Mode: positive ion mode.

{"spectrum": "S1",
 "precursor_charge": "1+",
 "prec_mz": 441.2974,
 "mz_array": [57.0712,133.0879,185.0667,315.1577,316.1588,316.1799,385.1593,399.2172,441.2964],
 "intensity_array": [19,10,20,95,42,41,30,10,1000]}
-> Best ion formula, uncertain: C26H42NaO4+. RT = 9.7 min

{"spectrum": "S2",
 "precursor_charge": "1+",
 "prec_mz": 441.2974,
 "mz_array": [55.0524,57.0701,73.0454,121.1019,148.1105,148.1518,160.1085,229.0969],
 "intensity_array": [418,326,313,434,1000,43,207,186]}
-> Best ion formula, uncertain: C26H42NaO4+. This scan alone may not settle the call. RT = 9.7 min

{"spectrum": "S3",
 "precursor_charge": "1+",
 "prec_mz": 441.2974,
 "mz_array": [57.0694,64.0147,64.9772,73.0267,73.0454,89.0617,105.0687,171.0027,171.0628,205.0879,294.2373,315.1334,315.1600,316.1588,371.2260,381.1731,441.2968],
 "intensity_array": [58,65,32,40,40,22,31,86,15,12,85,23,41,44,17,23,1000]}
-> Likely formula C26H42O4 ([M+Na]+, ion C26H42NaO4+). RT = 9.7 min

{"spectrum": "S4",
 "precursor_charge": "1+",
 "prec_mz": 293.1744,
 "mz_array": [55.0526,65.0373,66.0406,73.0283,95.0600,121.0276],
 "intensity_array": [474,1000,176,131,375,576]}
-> Ion formula C17H25O4+; adduct and structure open. This scan alone may not settle the call. RT = 9.7 min

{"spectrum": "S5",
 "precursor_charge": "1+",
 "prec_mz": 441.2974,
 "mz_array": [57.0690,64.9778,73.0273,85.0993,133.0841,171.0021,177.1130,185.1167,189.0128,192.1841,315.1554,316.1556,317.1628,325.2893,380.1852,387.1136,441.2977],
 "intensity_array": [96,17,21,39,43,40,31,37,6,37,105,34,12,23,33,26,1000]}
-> Tentatively Bis(3,5,5-trimethylhexyl) phthalate, CC(CCOC(=O)c1ccccc1C(=O)OCCC(C)CC(C)(C)C)CC(C)(C)C or a related isomer (C26H42O4, [M+Na]+). Likely class: Benzene and substituted derivatives. RT = 9.7 min.
Structure candidates for C26H42O4 [M+Na]+, most likely first: Diisononyl phthalate, CC(C)CCCCCCOC(=O)c1ccccc1C(=O)OCCCCCCC(C)C: 30%; CCCCC(CC)CCOC(=O)c1ccccc1C(=O)OCC(C)CCC(C)CC: 7%; Bis(3,5,5-trimethylhexyl) phthalate, CC(CCOC(=O)c1ccccc1C(=O)OCCC(C)CC(C)(C)C)CC(C)(C)C: 7%; bis(2-ethylheptyl) benzene-1,2-dicarboxylate, CCCCCC(CC)COC(=O)c1ccccc1C(=O)OCC(CC)CCCCC: 4%; bis(4-methyloctyl) benzene-1,2-dicarboxylate, CCCCC(C)CCCOC(=O)c1ccccc1C(=O)OCCCC(C)CCCC: 3%; none of these: 49%
Peak formulas, by exact mass: 441.2977 C26H42NaO4+ (precursor); 325.2893 C24H37+; 315.1554 C17H24NaO4+; 185.1167 C10H17O3+; 73.0273 C3H5O2+; 57.0690 C4H9+

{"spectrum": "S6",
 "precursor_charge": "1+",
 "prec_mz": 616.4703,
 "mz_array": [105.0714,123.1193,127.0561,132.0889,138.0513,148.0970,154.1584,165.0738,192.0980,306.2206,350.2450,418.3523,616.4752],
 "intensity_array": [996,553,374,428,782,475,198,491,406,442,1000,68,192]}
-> By mass alone: 154.1584 C10H20N+, 148.0970 C6H14NO3+. Formula: undetermined. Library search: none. RT = 9.6 min

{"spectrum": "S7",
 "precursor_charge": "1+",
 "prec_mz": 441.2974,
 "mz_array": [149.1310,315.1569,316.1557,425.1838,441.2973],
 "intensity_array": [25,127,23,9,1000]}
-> Best ion formula, uncertain: C26H42NaO4+. Likely class: Benzene and substituted derivatives. RT = 9.7 min.
Structure candidates for C26H42O4 [M+Na]+, most likely first: Diisononyl phthalate, CC(C)CCCCCCOC(=O)c1ccccc1C(=O)OCCCCCCC(C)C: 26%; bis(2,5-dimethylheptyl) benzene-1,2-dicarboxylate, CCC(C)CCC(C)COC(=O)c1ccccc1C(=O)OCC(C)CCC(C)CC: 5%; none of these: 69%
Peak formulas, by exact mass: 441.2973 C26H42NaO4+ (precursor); 315.1569 C17H24NaO4+

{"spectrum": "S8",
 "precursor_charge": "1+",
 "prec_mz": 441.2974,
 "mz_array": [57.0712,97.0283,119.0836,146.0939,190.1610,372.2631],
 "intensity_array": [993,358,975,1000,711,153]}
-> Ion formula C26H42NaO4+; adduct and structure open. Likely class: Benzene and substituted derivatives. This scan alone may not settle the call. RT = 9.7 min.
Structure candidates for C26H42O4 [M+Na]+, most likely first: Diisononyl phthalate, CC(C)CCCCCCOC(=O)c1ccccc1C(=O)OCCCCCCC(C)C: 38%; bis(2-ethylheptyl) benzene-1,2-dicarboxylate, CCCCCC(CC)COC(=O)c1ccccc1C(=O)OCC(CC)CCCCC: 6%; Bis(3,5,5-trimethylhexyl) phthalate, CC(CCOC(=O)c1ccccc1C(=O)OCCC(C)CC(C)(C)C)CC(C)(C)C: 5%; none of these: 51%
Peak formulas, by exact mass: 97.0283 C5H5O2+

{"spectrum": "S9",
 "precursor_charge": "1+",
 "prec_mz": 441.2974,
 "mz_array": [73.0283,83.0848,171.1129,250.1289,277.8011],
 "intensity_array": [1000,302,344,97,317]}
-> Tentatively Bis(3,5,5-trimethylhexyl) phthalate, CC(CCOC(=O)c1ccccc1C(=O)OCCC(C)CC(C)(C)C)CC(C)(C)C or a related isomer (C26H42O4, [M+Na]+). Likely class: Benzene and substituted derivatives. This scan alone may not settle the call. RT = 9.7 min.
Structure candidates for C26H42O4 [M+Na]+, most likely first: Diisononyl phthalate, CC(C)CCCCCCOC(=O)c1ccccc1C(=O)OCCCCCCC(C)C: 24%; CCCCC(CC)CCOC(=O)c1ccccc1C(=O)OCC(C)CCC(C)CC: 6%; Bis(3,5,5-trimethylhexyl) phthalate, CC(CCOC(=O)c1ccccc1C(=O)OCCC(C)CC(C)(C)C)CC(C)(C)C: 6%; bis(2-ethylheptyl) benzene-1,2-dicarboxylate, CCCCCC(CC)COC(=O)c1ccccc1C(=O)OCC(CC)CCCCC: 3%; bis(4-methyloctyl) benzene-1,2-dicarboxylate, CCCCC(C)CCCOC(=O)c1ccccc1C(=O)OCCCC(C)CCCC: 3%; none of these: 58%
Peak formulas, by exact mass: 83.0848 C6H11+; 73.0283 C3H5O2+

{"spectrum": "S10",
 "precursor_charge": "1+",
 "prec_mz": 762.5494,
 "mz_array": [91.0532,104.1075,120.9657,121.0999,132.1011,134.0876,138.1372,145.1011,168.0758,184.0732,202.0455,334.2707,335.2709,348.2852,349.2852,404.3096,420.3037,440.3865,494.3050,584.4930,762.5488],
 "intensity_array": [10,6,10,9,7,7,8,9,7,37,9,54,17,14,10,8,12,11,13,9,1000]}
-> By mass alone: 168.0758 C7H10N3O2+, 145.1011 C11H13+, 121.0999 C9H13+, 104.1075 C5H14NO+, 91.0532 C7H7+. Possible markers: 91.0532 (benzyl or tropylium). Formula: undetermined. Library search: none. RT = 9.6 min

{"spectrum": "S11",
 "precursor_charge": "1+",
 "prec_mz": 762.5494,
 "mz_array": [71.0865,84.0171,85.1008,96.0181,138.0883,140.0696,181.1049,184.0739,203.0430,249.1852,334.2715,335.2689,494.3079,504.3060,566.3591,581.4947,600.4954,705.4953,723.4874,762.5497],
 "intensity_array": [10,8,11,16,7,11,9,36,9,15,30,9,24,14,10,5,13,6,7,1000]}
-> Precursor loses C6H10O5 to 600.4954. By mass alone: 96.0181 C3H2N3O+, 85.1008 C6H13+. Formula: undetermined. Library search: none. RT = 9.6 min

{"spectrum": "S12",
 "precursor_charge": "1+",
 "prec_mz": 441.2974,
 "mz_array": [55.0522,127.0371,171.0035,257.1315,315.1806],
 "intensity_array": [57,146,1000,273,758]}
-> Ion formula C26H42NaO4+; adduct and structure open. This scan alone may not settle the call. Some main peaks are unassigned, so the spectrum may be mixed. RT = 9.6 min

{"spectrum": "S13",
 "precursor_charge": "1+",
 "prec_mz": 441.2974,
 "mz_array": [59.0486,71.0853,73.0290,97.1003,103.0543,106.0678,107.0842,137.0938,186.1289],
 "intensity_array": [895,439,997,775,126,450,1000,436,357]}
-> Best ion formula, uncertain: C26H42NaO4+. Likely class: Benzene and substituted derivatives. This scan alone may not settle the call. RT = 9.8 min.
Structure candidates for C26H42O4 [M+Na]+, most likely first: Diisononyl phthalate, CC(C)CCCCCCOC(=O)c1ccccc1C(=O)OCCCCCCC(C)C: 30%; none of these: 70%
Peak formulas, by exact mass: 137.0938 C7H14NaO+; 103.0543 C8H7+; 97.1003 C7H13+; 73.0290 C3H5O2+; 71.0853 C5H11+; 59.0486 C3H7O+

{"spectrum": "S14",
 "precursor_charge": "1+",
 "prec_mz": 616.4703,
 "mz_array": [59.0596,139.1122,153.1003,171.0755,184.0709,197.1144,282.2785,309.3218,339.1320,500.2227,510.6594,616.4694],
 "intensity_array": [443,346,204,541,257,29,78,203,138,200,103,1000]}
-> By mass alone: 171.0755 C7H11N2O3+, 59.0596 C2H7N2+. Formula: undetermined. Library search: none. RT = 9.6 min

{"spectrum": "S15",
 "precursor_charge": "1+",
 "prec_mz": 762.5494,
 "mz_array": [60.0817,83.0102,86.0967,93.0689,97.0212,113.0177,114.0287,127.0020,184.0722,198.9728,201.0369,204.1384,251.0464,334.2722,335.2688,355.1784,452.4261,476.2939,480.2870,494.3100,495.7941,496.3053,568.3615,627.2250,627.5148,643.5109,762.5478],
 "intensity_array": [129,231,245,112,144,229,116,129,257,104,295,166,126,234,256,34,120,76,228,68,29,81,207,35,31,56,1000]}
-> By mass alone: 127.0020 C5H3O4+, 93.0689 C7H9+, 86.0967 C5H12N+. Formula: undetermined. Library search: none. RT = 9.7 min

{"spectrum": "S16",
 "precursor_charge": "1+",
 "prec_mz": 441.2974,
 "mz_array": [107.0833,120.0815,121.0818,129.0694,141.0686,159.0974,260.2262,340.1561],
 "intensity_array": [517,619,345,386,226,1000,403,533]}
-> By mass alone: 141.0686 C11H9+, 129.0694 C10H9+. Formula: undetermined. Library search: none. RT = 9.7 min

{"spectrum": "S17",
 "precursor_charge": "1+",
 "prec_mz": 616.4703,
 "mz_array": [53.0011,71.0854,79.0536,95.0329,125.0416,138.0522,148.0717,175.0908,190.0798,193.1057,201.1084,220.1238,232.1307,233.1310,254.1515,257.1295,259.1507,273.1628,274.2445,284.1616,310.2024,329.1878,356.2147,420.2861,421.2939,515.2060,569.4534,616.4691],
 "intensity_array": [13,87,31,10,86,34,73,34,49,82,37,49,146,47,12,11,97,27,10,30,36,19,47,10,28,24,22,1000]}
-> By mass alone: 79.0536 C6H7+, 71.0854 C5H11+. Formula: undetermined. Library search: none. RT = 9.6 min

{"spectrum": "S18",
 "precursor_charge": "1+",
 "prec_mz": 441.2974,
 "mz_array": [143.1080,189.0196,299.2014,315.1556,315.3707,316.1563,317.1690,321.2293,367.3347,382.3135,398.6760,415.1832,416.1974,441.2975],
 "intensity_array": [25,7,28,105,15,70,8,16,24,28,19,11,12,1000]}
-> Tentatively Diisononyl phthalate, CC(C)CCCCCCOC(=O)c1ccccc1C(=O)OCCCCCCC(C)C or a related isomer (C26H42O4, [M+Na]+). RT = 9.6 min

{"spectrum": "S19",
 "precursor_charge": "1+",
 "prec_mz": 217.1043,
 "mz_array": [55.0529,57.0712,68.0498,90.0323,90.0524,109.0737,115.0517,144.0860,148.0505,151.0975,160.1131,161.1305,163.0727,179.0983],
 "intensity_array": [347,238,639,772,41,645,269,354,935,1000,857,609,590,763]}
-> Precursor loses 3 H2O to 163.0727. By mass alone: 68.0498 C4H6N+. Formula: undetermined. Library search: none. RT = 9.7 min

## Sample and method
Sample origin: Tunicata
Acquired on: 6545 Q-TOF LC/MS
Preparation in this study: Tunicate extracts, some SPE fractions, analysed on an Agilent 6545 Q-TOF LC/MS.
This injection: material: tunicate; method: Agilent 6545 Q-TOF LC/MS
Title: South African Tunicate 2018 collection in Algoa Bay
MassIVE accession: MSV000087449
